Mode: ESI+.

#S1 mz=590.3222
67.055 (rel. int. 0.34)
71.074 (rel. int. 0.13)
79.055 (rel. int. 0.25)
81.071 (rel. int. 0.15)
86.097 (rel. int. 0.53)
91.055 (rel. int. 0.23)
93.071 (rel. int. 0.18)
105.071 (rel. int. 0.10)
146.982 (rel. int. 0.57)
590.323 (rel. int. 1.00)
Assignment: Tentatively the lipid LPC 22:6 (C30H50NO7P, [M+Na]+). Observed at 9.9 min.
Peak assignments: m/z 67.055 C5H7+; m/z 79.055 C6H7+; m/z 81.071 C6H9+; m/z 86.097 C5H12N+; m/z 91.055 C7H7+; m/z 93.071 C7H9+; m/z 105.071 C8H9+; m/z 146.982 C2H5NaO4P+; m/z 590.323 C30H50NNaO7P+ precursor

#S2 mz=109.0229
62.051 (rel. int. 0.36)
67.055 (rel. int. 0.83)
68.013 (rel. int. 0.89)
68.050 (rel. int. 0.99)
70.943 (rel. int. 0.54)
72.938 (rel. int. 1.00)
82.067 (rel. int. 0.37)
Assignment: Likely inorganic or metal-containing ion. A better scan would help confirm this. Observed at 10.0 min.

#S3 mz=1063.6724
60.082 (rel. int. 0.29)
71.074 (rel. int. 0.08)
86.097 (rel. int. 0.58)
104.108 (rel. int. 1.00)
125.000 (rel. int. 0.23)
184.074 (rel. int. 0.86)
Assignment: By mass alone: 104.108 C5H14NO+, 86.097 C5H12N+, 60.082 C3H10N+. Possible markers: 104.108 (choline). Observed at 10.1 min.

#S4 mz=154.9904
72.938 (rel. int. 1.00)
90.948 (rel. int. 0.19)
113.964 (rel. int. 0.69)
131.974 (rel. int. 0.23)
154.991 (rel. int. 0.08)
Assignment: Likely inorganic or metal-containing ion. Observed at 9.9 min.

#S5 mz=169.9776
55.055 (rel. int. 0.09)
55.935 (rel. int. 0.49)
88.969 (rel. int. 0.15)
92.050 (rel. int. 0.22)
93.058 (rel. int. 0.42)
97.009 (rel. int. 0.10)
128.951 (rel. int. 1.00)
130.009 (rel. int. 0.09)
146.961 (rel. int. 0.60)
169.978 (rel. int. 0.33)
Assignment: Likely inorganic or metal-containing ion. Observed at 9.9 min.

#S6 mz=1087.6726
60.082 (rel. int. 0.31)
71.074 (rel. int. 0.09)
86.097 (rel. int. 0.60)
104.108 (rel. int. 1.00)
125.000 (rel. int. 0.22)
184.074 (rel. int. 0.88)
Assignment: Probably LPC 20:4, C28H50NO7P, as [2M+H]+. Another ion of the same compound would help confirm this. Observed at 10.1 min.
Peak assignments: m/z 60.082 C3H10N+; m/z 86.097 C5H12N+; m/z 104.108 C5H14NO+; m/z 125.000 C2H6O4P+; m/z 184.074 C5H15NO4P+

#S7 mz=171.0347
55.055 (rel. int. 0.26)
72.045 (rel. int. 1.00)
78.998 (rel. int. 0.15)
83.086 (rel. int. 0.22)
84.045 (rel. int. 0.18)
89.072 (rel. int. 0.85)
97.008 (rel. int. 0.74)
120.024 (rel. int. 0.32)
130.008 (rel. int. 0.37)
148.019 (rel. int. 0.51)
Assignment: By mass alone: 84.045 C4H6NO+, 55.055 C4H7+. Possible markers: 84.045 (glutamate or glutamine fragment). Observed at 9.9 min.

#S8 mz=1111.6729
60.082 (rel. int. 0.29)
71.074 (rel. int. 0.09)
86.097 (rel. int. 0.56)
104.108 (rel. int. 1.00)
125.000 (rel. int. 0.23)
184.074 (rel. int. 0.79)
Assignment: By mass alone: 104.108 C5H14NO+, 86.097 C5H12N+, 60.082 C3H10N+. Possible markers: 104.108 (choline). Observed at 10.1 min.

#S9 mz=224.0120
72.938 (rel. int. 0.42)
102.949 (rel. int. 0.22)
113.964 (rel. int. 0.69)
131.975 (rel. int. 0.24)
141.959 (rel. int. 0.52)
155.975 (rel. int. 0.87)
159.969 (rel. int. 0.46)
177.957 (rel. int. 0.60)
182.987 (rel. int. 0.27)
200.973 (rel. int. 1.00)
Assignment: Likely inorganic or metal-containing ion. Observed at 10.0 min.

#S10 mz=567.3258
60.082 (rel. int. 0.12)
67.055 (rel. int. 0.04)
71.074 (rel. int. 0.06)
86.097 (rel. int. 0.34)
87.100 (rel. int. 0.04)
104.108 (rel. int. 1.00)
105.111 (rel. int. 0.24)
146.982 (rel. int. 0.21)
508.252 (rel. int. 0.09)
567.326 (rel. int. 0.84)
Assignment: Tentatively the lipid LPC 20:4 (C28H50NO7P, [M+Na]+). What was isolated is the M+1 isotope of that ion. Observed at 10.1 min.

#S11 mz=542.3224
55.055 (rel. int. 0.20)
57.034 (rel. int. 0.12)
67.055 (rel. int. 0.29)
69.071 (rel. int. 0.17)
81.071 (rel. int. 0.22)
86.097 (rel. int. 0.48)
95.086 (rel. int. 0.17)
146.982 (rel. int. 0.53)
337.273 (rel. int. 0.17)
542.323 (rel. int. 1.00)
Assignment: Probably LPC 18:2, C26H50NO7P, as [M+Na]+. Observed at 9.8 min.
Peak assignments: m/z 55.055 C4H7+; m/z 57.034 C3H5O+; m/z 67.055 C5H7+; m/z 69.071 C5H9+; m/z 81.071 C6H9+; m/z 86.097 C5H12N+; m/z 95.086 C7H11+; m/z 146.982 C2H5NaO4P+; m/z 337.273 C19H38NaO3+; m/z 542.323 C26H50NNaO7P+ precursor

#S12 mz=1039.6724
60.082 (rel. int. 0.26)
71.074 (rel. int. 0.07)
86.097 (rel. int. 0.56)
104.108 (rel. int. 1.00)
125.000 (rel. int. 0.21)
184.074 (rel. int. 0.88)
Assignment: Ion formula probably C52H101N2O14P2+. Observed at 10.1 min.
Peak assignments: m/z 60.082 C3H10N+; m/z 86.097 C5H12N+; m/z 104.108 C5H14NO+; m/z 125.000 C2H6O4P+; m/z 184.074 C5H15NO4P+

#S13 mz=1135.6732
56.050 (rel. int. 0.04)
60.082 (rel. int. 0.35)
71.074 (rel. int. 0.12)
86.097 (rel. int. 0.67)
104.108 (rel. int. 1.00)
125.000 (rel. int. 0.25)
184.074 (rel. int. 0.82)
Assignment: Ion formula probably C60H101N2O14P2+. Observed at 10.0 min.
Peak assignments: m/z 56.050 C3H6N+; m/z 60.082 C3H10N+; m/z 86.097 C5H12N+; m/z 104.108 C5H14NO+; m/z 125.000 C2H6O4P+; m/z 184.074 C5H15NO4P+

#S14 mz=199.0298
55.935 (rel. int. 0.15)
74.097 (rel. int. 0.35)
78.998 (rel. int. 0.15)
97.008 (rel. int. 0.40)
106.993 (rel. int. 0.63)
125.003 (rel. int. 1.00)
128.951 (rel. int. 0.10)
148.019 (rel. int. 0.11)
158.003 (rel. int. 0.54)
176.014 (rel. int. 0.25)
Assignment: Not annotated. Observed at 9.8 min.

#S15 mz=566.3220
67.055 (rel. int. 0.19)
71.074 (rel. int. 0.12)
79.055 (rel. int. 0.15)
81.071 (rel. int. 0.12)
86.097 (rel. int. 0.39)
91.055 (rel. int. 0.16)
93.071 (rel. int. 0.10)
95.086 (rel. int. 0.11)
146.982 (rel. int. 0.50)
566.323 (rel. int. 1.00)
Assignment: Tentatively the lipid LPC 20:4 (C28H50NO7P, [M+Na]+). Observed at 9.9 min.
Peak assignments: m/z 67.055 C5H7+; m/z 79.055 C6H7+; m/z 81.071 C6H9+; m/z 86.097 C5H12N+; m/z 91.055 C7H7+; m/z 93.071 C7H9+; m/z 95.086 C7H11+; m/z 146.982 C2H5NaO4P+; m/z 566.323 C28H50NNaO7P+ precursor

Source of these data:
Organism: Mus musculus domesticus
Mass spectrometer: Q Exactive
Sample: material: serum
Dataset: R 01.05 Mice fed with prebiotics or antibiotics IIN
